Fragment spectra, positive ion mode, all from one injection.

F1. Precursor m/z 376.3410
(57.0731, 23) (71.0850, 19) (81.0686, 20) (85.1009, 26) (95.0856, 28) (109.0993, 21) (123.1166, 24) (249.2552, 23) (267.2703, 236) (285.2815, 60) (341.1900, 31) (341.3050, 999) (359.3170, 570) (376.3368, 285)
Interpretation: Formula candidates: C21H46NO4+ (72% of fragment height). Top candidate: [M+NH4]+ of C21H42O4. Under C21H46NO4+: main product ions: 359.3170 C21H43O4+, 341.3050 C21H41O3+, 267.2703 C18H35O+. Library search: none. Retention time: 221 s.

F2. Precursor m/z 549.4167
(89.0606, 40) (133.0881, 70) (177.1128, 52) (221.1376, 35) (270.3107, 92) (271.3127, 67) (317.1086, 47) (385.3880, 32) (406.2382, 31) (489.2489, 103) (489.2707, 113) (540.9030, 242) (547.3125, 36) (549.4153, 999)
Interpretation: Low-mass fragments fit 89.0606 C4H9O2+. Commonly read as 89.0606 (polyethylene glycol unit), though other structures fit. No confident formula. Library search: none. Retention time: 222 s.

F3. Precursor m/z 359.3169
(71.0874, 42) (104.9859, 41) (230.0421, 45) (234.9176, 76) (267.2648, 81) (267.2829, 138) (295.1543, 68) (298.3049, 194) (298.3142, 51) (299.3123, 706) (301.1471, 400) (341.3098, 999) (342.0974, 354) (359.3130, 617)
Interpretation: Ion formula C21H43O4+; adduct and structure open. A better scan would help confirm this. Retention time: 221 s.

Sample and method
Organism: Mus musculus
Sample: treatment: high-fat diet plus streptozotocin; material: dorsal root ganglia; strain: C57BL/6; time: 24 weeks of age
Title: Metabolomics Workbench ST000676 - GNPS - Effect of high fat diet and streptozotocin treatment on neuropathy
